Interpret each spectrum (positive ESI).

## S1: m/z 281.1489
strong (>30%): 72.081 [C4H10N+] 136.076 [C8H10NO+]
medium (5-30%): 84.960 116.071 [C5H10NO2+] 117.074 123.079 137.080 182.081 [C9H12NO3+ (loss of C5H9NO)] 221.090 281.152 [C14H21N2O4+ precursor]
-> Tentatively Val-Tyr, CC(C)C(N)C(=O)NC(Cc1ccc(O)cc1)C(=O)O or a related isomer (C14H20N2O4, [M+H]+). Likely class: Carboxylic acids and derivatives. Eluted at 34 s.
Ranked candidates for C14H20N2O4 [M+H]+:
Val-Tyr, CC(C)C(N)C(=O)NC(Cc1ccc(O)cc1)C(=O)O 22%
Tyrosyl-Valine, CC(C)C(NC(=O)C(N)Cc1ccc(O)cc1)C(=O)O 5%
none of these 73%

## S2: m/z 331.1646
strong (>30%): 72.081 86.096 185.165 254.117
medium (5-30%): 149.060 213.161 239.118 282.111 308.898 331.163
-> Ranked ion formulas (unconfirmed): C18H23N2O4+, score 0.90. If right, neutral C18H22N2O4, [M+H]+. Assuming C18H23N2O4+: main product ions: 254.117 C16H16NO2+, 239.118 C15H15N2O+, 149.060 C9H9O2+, 86.096 C5H12N+, 72.081 C4H10N+. Eluted at 145 s.

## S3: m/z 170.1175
strong (>30%): 72.045 [C3H6NO+ (loss of C6H10O)] 88.953 89.071 95.085 [C7H11+ (loss of C2H5NO2)] 110.060 [C6H8NO+ (loss of C3H8O)] 138.091 [C8H12NO+ (loss of CH4O)] 140.107 [C8H14NO+ (loss of CH2O)] 148.018 170.118 [C9H16NO2+ precursor]
medium (5-30%): 130.008
-> Tentative composition C9H16NO2+. Eluted at 130 s.

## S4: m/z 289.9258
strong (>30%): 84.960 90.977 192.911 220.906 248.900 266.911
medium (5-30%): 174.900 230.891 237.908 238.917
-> Likely inorganic or metal-containing ion. Eluted at 48 s.

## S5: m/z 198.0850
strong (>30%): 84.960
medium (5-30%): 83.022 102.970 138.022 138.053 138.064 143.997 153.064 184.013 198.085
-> Tentative composition C6H13N3NaO3+. This scan alone may not settle the call. Much of the strong signal is not assigned to this ion. Eluted at 17 s.

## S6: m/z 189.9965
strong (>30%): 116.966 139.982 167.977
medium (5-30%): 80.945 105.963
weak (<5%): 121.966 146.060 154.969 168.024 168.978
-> Likely inorganic or metal-containing ion. Eluted at 135 s.

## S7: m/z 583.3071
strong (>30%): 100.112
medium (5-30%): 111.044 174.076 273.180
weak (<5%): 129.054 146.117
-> Ranked ion formulas (unconfirmed): C25H47N2O13+, score 0.57. Assuming C25H47N2O13+: main product ions: 273.180 C13H25N2O4+, 174.076 C7H12NO4+, 146.117 C7H16NO2+, 129.054 C6H9O3+, 111.044 C6H7O2+, 100.112 C6H14N+. Eluted at 32 s.

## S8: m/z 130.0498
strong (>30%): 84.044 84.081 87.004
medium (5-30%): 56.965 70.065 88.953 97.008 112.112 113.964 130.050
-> C5H8NO3+; most likely C5H7NO3 as [M+H]+. No structure assigned. Eluted at 21 s.

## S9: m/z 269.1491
strong (>30%): 269.149 [C13H21N2O4+ precursor]
medium (5-30%): 69.045 [C3H5N2+] 101.060 [C5H9O2+] 169.097 [C8H13N2O2+]
weak (<5%): 55.055 [C4H7+] 57.070 70.065 [C4H8N+] 83.049 [C5H7O+] 84.959 228.914
-> Tentative composition C13H21N2O4+. This scan alone may not settle the call. Eluted at 32 s.

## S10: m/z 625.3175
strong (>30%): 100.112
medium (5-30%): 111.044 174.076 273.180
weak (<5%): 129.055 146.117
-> By mass alone: 111.044 C6H7O2+, 100.112 C6H14N+. Ranked ion formulas (unconfirmed): C27H49N2O14+, score 0.30. Eluted at 137 s.

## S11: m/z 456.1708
strong (>30%): 456.171 [C17H31N5NaO4S2+ precursor]
medium (5-30%): 279.179 [C12H24N4NaO2+] 390.211 [C17H29N5NaO4+ (loss of H2S2)]
weak (<5%): 67.069 89.092 116.054 [C5H10NS+] 257.826 345.142 [C14H25N4O2S2+]
-> C17H31N5NaO4S2+; most likely C17H31N5O4S2 as [M+Na]+. No structure assigned. Another ion of the same compound would help confirm this. Eluted at 26 s.

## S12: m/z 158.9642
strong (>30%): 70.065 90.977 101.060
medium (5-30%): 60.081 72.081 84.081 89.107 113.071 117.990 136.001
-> Likely inorganic or metal-containing ion. This scan alone may not settle the call. Eluted at 16 s.

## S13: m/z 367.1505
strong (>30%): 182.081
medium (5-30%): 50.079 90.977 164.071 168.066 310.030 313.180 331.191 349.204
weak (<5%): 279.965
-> Mass differences fit C8H13NO5 to 164.071. By mass alone: 168.066 C8H10NO3+. Ranked ion formulas (unconfirmed): C17H23N2O7+, score 0.11. Eluted at 138 s.

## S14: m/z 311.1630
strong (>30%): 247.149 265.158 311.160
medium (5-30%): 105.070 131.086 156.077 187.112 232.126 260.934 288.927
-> Mass differences fit CH2O2 to 265.158. Ranked ion formulas (unconfirmed): C20H23O3+, score 0.64. Assuming C20H23O3+: assigned ions: 265.158 C19H21O+, 247.149 C19H19+, 187.112 C13H15O+, 131.086 C10H11+, 105.070 C8H9+. Eluted at 137 s.

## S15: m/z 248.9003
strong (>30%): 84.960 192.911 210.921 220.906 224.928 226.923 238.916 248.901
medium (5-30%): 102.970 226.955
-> Likely inorganic or metal-containing ion. Eluted at 5 s.

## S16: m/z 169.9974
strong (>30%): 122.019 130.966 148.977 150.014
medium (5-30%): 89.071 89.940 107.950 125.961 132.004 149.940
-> Likely inorganic or metal-containing ion. Eluted at 111 s.

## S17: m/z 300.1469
strong (>30%): 265.110 [C11H21O5S+ (loss of H2O + NH3)]
medium (5-30%): 71.049 [C4H7O+] 81.070 [C6H9+] 89.059 [C4H9O2+] 95.085 [C7H11+] 133.086 [C6H13O3+] 137.132 [C10H17+] 155.144 [C10H19O+] 247.100 [C11H19O4S+ (loss of 2 H2O + NH3)] 266.114
-> Tentative composition C11H26NO6S+. Eluted at 142 s.

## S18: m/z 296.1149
strong (>30%): 136.006 [C3H6NO3S+] 182.012 [C4H8NO5S+] 232.928
medium (5-30%): 84.960 108.995 [C2H5O3S+] 204.934 216.892 244.886 250.938 272.880
-> C11H22NO6S+; most likely C11H21NO6S as [M+H]+. No structure assigned. This scan alone may not settle the call. Eluted at 89 s.
Ranked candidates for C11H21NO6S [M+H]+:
CCCCCC(=O)CC(NCCS(=O)(=O)O)C(=O)O (in silico) 15%
none of these 85%

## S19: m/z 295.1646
strong (>30%): 195.113 [C10H15N2O2+] 295.165 [C15H23N2O4+ precursor]
medium (5-30%): 101.060 [C5H9O2+] 136.062 244.885 272.880
weak (<5%): 56.976 134.081 [C5H12NO3+] 162.041
-> Likely H-Tyr-Leu-OH, CC(C)CC(NC(=O)C(N)Cc1ccc(O)cc1)C(=O)O or a close isomer (C15H22N2O4, [M+H]+). This scan alone may not settle the call. Eluted at 120 s.
Ranked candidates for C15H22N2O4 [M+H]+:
H-Tyr-Ile-OH, CCC(C)C(NC(=O)C(N)Cc1ccc(O)cc1)C(=O)O 10%
H-Tyr-Leu-OH, CC(C)CC(NC(=O)C(N)Cc1ccc(O)cc1)C(=O)O 9%
none of these 81%

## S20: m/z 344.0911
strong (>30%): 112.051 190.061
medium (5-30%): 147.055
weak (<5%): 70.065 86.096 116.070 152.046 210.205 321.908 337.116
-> Ranked ion formulas (unconfirmed): C13H18N3O6S+, score 0.79. If right, neutral C13H17N3O6S, [M+H]+. Assuming C13H18N3O6S+: peaks explained: 190.061 C9H8N3O2+, 147.055 C8H7N2O+, 116.070 C5H10NO2+, 112.051 C4H6N3O+. Eluted at 36 s.

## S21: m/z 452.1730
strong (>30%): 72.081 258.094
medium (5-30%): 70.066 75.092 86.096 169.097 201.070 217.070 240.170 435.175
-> By mass alone: 169.097 C8H13N2O2+, 75.092 C3H11N2+, 72.081 C4H10N+, 70.066 C4H8N+. Eluted at 21 s.

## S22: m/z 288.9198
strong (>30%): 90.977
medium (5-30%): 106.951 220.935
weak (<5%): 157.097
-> Likely inorganic or metal-containing ion. Eluted at 15 s.

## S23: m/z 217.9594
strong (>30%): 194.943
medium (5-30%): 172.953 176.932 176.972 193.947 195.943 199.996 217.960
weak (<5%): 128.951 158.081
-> Likely inorganic or metal-containing ion. Eluted at 70 s.

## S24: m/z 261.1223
strong (>30%): 70.065 [C4H8N+] 84.960 136.076 [C8H10NO+] 237.908 261.124 [C14H17N2O3+ precursor]
medium (5-30%): 57.070 [C4H9+] 90.977 98.060 [C5H8NO+] 107.050 [C7H7O+] 180.225
-> cyclo(tyrosyl-prolyl), O=C1NC(Cc2ccc(O)cc2)C(=O)N2CCCC12 or a close isomer (C14H16N2O3, [M+H]+). Likely class: Carboxylic acids and derivatives. Eluted at 57 s.
Ranked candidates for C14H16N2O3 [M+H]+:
cyclo(tyrosyl-prolyl), O=C1NC(Cc2ccc(O)cc2)C(=O)N2CCCC12 95%
none of these 5%

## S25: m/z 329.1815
strong (>30%): 72.081 [C4H10N+] 116.071 [C5H10NO2+] 186.124 [C8H16N3O2+]
medium (5-30%): 70.065 [C4H8N+] 127.086 [C6H11N2O+] 141.102 [C7H13N2O+] 169.097 [C8H13N2O2+] 214.119 [C9H16N3O3+]
weak (<5%): 87.055 152.071
-> Tentatively Asn-Val-Pro, CC(C)C(NC(=O)C(N)CC(N)=O)C(=O)N1CCCC1C(=O)O or a related isomer (C14H24N4O5, [M+H]+). Likely class: Carboxylic acids and derivatives. Eluted at 31 s.
Ranked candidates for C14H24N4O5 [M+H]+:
Asn-Val-Pro, CC(C)C(NC(=O)C(N)CC(N)=O)C(=O)N1CCCC1C(=O)O 62%
none of these 38%

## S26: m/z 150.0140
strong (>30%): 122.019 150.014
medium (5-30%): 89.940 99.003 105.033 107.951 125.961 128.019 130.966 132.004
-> Mass differences fit H2O to 132.004, CO to 122.019. Eluted at 57 s.

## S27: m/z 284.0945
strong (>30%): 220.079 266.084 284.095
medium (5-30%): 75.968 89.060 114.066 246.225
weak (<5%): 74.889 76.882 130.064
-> Mass differences fit H2O to 266.084, CH2O2 + H2O to 220.079. By mass alone: 89.060 C4H9O2+. Ranked ion formulas (unconfirmed): C13H18NO4S+, score 0.34. Eluted at 115 s.

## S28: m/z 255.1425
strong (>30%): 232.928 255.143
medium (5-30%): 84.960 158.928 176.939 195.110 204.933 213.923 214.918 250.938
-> No confident match or formula. Eluted at 145 s.

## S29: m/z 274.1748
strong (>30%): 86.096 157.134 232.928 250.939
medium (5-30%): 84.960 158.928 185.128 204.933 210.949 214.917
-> By mass alone: 157.134 C8H17N2O+, 86.096 C5H12N+. Often a marker: 86.096 (leucine or isoleucine immonium); isomers are possible. Eluted at 33 s.

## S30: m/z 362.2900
strong (>30%): 362.290 [C19H40NO5+ precursor]
medium (5-30%): 57.070 [C4H9+] 149.023 326.268 344.280 [C19H38NO4+ (loss of H2O)]
weak (<5%): 86.097 [C5H12N+] 101.090 247.146 264.267 324.809
-> C19H40NO5+; most likely C19H39NO5 as [M+H]+. No structure assigned. Eluted at 136 s.
Ranked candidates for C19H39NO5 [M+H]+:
CCCCCCCCCCCCN(C)CC1(O)OCC(O)C(O)C1O (in silico) 4%
CCCCCCCCCCCCCNC(C=O)C(O)C(O)C(O)CO 4%
CCCCCCCCCCCCN(C)C1C(O)OC(CO)C(O)C1O (in silico) 3%
none of these 89%

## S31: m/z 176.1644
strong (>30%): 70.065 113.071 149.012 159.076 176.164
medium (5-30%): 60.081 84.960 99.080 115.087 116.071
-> Tentative composition C9H22NO2+. Much of the strong signal is not assigned to this ion. Eluted at 18 s.

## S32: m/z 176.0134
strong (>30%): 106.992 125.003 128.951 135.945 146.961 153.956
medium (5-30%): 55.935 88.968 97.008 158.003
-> Mass differences fit H2O to 158.003. Eluted at 38 s.

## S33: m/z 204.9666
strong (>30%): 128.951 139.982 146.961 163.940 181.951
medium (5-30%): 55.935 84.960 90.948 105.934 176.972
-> Likely inorganic or metal-containing ion. Eluted at 94 s.

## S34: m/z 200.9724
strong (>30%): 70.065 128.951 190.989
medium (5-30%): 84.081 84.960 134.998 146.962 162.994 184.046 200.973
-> Likely iron adduct ion: FeC5H7NO4+. This scan alone may not settle the call. Eluted at 14 s.

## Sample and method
Source: Mus musculus
Instrument: Q Exactive
Preparation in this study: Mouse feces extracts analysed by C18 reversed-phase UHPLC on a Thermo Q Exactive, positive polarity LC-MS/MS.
Study design: Fecal metabolomics of mice on different diets (high-fat, low-fat, normal chow) comparing wild type with Fpr1 knockout mice, plus ob/ob mice. The study asks how Fpr1 loss and diet shape the gut metabolome in type 2 diabetes models.
Medium: high-fat diet
Genotype: wild type
Material: feces
Dataset: SEED - Fpr1
Keywords: Type 2 Diabetes, High Fat Diet, Metabolomics, Fpr1
Repository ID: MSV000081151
